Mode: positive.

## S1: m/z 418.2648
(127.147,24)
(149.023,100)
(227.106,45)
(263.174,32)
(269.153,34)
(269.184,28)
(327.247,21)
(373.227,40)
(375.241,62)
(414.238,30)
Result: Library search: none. No confident formula. Fragments with one fitting formula: 127.147 C9H19+. Retention time: 6.9 min.

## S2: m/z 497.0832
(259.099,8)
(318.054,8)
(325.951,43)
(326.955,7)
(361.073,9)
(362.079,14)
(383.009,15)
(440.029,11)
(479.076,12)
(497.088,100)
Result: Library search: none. Candidate ion formulas, none certain: C16H21N2O16+ 0.10. Losses from the precursor: H2O to 479.076. Retention time: 5.6 min.

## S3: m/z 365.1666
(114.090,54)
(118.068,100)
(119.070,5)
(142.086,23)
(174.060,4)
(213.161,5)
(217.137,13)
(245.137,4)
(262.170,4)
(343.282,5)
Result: Best ion formula, uncertain: C18H25N2O6+. This ion alone may not settle the call. Much of the strong signal is not assigned to this ion. Retention time: 5.2 min.

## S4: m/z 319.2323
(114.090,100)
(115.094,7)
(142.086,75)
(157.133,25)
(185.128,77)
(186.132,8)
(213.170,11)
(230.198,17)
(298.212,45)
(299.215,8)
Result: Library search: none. Candidate ion formulas, none certain: C19H31N2O2+ 0.10. Retention time: 4.8 min.

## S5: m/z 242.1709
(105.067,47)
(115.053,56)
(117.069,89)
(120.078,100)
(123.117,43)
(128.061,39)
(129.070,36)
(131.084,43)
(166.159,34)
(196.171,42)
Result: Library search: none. Candidate ion formulas, none certain: C13H24NO3+ 0.15. Fragments with one fitting formula: 166.159 C11H20N+, 123.117 C9H15+. Retention time: 8.7 min.

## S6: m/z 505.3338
(179.143,64) [C12H19O+]
(193.158,21) [C13H21O+]
(213.090,26) [C14H13O2+]
(225.185,31) [C14H25O2+]
(226.155,100)
(227.160,20)
(255.136,27) [C17H19O2+]
(281.151,61) [C14H21N2O4+]
(501.340,17)
(501.838,29)
Result: C27H45N4O5+; most likely C27H44N4O5 as [M+H]+. No structure assigned. Confidence 0.75. Retention time: 8.8 min.
Structure candidates for C27H44N4O5 [M+H]+, most likely first: luminmycin A, CCCCCCCC=CC=CC(=O)NC(C(=O)NC1CCCCN=C(O)C=CC(C)N=C1O)C(C)O, p=38%; not listed, p=62%

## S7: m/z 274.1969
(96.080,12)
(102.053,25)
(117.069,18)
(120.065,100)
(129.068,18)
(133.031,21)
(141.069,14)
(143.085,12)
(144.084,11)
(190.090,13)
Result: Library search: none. Candidate ion formulas, none certain: C14H28NO4+ 0.11. Fragments with one fitting formula: 102.053 C4H8NO2+. Retention time: 7.9 min.

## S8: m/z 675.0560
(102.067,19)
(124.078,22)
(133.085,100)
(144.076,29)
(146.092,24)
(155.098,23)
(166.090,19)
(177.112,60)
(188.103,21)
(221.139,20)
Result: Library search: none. No confident formula. Retention time: 6.9 min.

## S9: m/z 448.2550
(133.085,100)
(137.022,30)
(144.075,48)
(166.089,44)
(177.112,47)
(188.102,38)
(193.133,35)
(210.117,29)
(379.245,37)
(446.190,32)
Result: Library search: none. Candidate ion formulas, none certain: C25H39NO4P+ 0.12. Retention time: 5.7 min.

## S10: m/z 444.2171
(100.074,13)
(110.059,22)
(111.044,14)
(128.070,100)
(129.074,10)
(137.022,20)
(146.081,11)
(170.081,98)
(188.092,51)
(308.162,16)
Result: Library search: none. Candidate ion formulas, none certain: C25H34NO4S+ 0.32. Retention time: 7.6 min.

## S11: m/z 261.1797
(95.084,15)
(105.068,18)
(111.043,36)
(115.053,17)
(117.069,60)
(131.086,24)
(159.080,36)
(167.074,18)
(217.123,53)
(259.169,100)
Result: Best ion formula, uncertain: C15H26NaO2+. This ion alone may not settle the call. Retention time: 9.5 min.

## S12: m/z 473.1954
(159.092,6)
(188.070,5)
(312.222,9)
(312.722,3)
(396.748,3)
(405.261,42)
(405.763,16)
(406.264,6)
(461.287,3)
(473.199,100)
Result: Best ion formula, uncertain: C20H34NaO11+. This ion alone may not settle the call. Retention time: 6.0 min.

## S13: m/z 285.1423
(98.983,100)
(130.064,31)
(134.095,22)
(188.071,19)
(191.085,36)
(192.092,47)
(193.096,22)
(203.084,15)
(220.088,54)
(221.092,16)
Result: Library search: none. No confident formula. Retention time: 6.1 min.

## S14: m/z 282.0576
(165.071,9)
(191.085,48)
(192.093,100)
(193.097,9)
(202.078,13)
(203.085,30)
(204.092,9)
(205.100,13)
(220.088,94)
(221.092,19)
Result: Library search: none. Candidate ion formulas, none certain: C16H12NO2S+ 0.34. Retention time: 7.3 min.

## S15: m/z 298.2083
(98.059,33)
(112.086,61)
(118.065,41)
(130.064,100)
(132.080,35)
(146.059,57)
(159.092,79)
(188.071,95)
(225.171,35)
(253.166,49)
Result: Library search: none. No confident formula. Retention time: 4.9 min.

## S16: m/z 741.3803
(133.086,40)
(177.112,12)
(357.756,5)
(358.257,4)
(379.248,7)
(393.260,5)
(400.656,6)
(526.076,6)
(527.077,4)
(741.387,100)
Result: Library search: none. No confident formula. Retention time: 5.3 min.

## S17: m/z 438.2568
(145.097,23)
(182.155,16) [C11H20NO+]
(193.159,23) [C13H21O+]
(196.170,16) [C12H22NO+]
(214.143,19) [C11H20NO3+]
(228.159,71) [C12H22NO3+]
(229.163,10)
(242.175,100) [C13H24NO3+]
(243.178,10)
(294.208,8)
Result: Best ion formula, uncertain: C20H41NO7P+. This scan alone may not settle the call. Confidence 0.51. Retention time: 8.9 min.

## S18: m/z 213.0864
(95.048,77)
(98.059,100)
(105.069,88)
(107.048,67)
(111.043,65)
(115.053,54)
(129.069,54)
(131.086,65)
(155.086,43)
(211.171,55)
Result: Possibly a dimer of the ion at 107.048. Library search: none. Candidate ion formulas, none certain: C9H13N2O4+ 0.11. Retention time: 8.9 min.

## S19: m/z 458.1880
(137.023,25) [C7H5O3+]
(147.080,31) [C10H11O+]
(151.038,100) [C8H7O3+]
(159.092,28) [C10H11N2+]
(188.071,32) [C11H10NO2+]
(322.177,85)
(348.714,41)
(443.277,75)
(443.779,44)
(458.193,82) [C23H28N3O7+ (precursor)]
Result: C23H28N3O7+; most likely C23H27N3O7 as [M+H]+. No structure assigned. Class: Benzene and substituted derivatives. This scan alone may not settle the call. Confidence 0.87. Retention time: 7.6 min.

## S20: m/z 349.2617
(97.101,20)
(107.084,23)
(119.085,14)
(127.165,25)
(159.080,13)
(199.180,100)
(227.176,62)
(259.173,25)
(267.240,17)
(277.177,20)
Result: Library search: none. No confident formula. Fragments with one fitting formula: 97.101 C7H13+. Retention time: 8.8 min.

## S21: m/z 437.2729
(102.066,79) [C3H8N3O+]
(124.081,75)
(133.085,100)
(146.093,31)
(177.113,35)
(404.256,50)
(404.753,41)
(413.278,58)
(413.778,50)
(437.278,58) [C22H37N4O5+ (precursor)]
Result: [M+H]+ of C22H36N4O5; best candidate, uncertain: Cipemastat, CN1C(=O)N(CC(C(=O)NO)C(CC2CCCC2)C(=O)N2CCCCC2)C(=O)C1(C)C. Confidence 0.58. Retention time: 6.9 min.
Structure candidates for C22H36N4O5 [M+H]+, most likely first: Cipemastat, CN1C(=O)N(CC(C(=O)NO)C(CC2CCCC2)C(=O)N2CCCCC2)C(=O)C1(C)C, p=58%; not listed, p=42%

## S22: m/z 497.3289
(102.066,77) [C3H8N3O+]
(124.080,43)
(129.101,66) [C6H13N2O+]
(133.086,60)
(146.093,36)
(177.111,28)
(179.142,80) [C12H19O+]
(201.124,29)
(218.150,100) [C9H20N3O3+]
(280.190,30) [C16H26NO3+]
Result: Best ion formula, uncertain: C25H45N4O6+. Confidence 0.55. Retention time: 7.7 min.
Structure candidates for C25H44N4O6 [M+H]+, most likely first: Luminmycin C, CCCCCCCC=CC=CC(=O)NC(C(=O)NC(CCCCN)C(=O)NC(C)C(=O)O)C(C)O, p=31%; not listed, p=69%

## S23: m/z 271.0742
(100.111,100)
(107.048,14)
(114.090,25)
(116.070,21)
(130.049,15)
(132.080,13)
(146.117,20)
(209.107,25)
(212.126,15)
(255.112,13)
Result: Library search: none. No confident formula. Fragments with one fitting formula: 116.070 C5H10NO2+. Retention time: 4.0 min.

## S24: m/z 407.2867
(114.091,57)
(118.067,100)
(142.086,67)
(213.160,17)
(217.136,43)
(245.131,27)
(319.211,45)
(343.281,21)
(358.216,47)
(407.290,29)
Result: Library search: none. No confident formula. Retention time: 5.9 min.

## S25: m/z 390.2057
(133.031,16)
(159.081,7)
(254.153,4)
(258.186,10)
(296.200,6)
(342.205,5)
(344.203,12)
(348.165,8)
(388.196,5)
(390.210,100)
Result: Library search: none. Candidate ion formulas, none certain: C22H32NO3S+ 0.40. Losses from the precursor: CH2O2 to 344.203, CH4S to 342.205. Retention time: 8.7 min.

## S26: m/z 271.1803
(112.085,29)
(126.102,31)
(128.106,26) [C7H14NO+]
(130.064,100) [C9H8N+]
(146.059,42) [C9H8NO+]
(159.092,57) [C10H11N2+]
(166.097,41)
(170.060,39) [C11H8NO+]
(180.113,78)
(188.071,81)
Result: Best ion formula, uncertain: C17H23N2O+. Confidence 0.61. Retention time: 4.9 min.

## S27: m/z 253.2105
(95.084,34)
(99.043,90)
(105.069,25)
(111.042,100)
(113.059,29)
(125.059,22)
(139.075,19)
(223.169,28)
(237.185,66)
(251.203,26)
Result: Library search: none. No confident formula. Retention time: 10.1 min.

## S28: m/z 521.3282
(102.066,9) [C3H8N3O+]
(124.080,11)
(133.086,12)
(146.093,4)
(179.143,7) [C12H19O+]
(217.123,4) [C14H17O2+]
(242.150,7)
(259.169,100) [C17H23O2+]
(260.173,36)
(261.176,6)
Result: Tentatively Glidobactin A, CCCCCCCC=CCCC(=O)N=C(C(=O)NC1CC(O)CCNC(=O)C=CC(C)NC1=O)C(C)O or a related isomer (C27H44N4O6, [M+H]+). Class: Carboxylic acids and derivatives. This scan alone may not settle the call. Confidence 0.62. Retention time: 8.5 min.
Structure candidates for C27H44N4O6 [M+H]+, most likely first: Glidobactin A, CCCCCCCC=CCCC(=O)N=C(C(=O)NC1CC(O)CCNC(=O)C=CC(C)NC1=O)C(C)O, p=62%; not listed, p=38%

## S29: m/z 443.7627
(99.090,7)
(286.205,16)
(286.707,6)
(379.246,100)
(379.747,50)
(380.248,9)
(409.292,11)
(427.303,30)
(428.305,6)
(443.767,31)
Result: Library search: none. No confident formula. Losses from the precursor: CH2O2 + H2O to 379.747. Fragments with one fitting formula: 99.090 C5H11N2+. Retention time: 4.4 min.

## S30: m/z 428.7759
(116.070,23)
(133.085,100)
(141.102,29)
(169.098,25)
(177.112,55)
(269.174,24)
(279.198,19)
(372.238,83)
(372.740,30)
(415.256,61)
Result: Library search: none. No confident formula. Fragments with one fitting formula: 116.070 C5H10NO2+. Retention time: 4.4 min.

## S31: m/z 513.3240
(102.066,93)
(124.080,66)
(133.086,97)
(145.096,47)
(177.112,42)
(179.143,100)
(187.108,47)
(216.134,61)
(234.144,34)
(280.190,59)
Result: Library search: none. No confident formula. Retention time: 7.7 min.

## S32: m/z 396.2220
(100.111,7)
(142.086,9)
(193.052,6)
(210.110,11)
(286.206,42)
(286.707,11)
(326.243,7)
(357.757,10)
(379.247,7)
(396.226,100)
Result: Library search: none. No confident formula. Fragments with one fitting formula: 100.111 C6H14N+. Retention time: 5.2 min.

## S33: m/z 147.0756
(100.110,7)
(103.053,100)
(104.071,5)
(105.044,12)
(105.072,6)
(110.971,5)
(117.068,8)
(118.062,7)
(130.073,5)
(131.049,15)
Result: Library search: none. No confident formula. Fragments with one fitting formula: 104.071 C4H10NO2+. Retention time: 8.2 min.

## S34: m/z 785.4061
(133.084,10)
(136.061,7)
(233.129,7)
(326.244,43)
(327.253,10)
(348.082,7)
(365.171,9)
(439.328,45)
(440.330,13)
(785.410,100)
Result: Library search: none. No confident formula. Retention time: 5.4 min.

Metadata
Sample origin: Photorhabdus or Xenorhabdus
Mass spectrometer: impact
Study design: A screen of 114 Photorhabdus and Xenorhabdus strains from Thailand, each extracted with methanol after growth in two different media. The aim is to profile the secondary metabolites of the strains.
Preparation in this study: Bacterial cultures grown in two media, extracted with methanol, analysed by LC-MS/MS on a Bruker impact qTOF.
Extract: methanol
Method: Bruker impact qTOF LC-MS/MS
Material: bacterial culture extract
Project: PhotoXeno Thai screen
Tags: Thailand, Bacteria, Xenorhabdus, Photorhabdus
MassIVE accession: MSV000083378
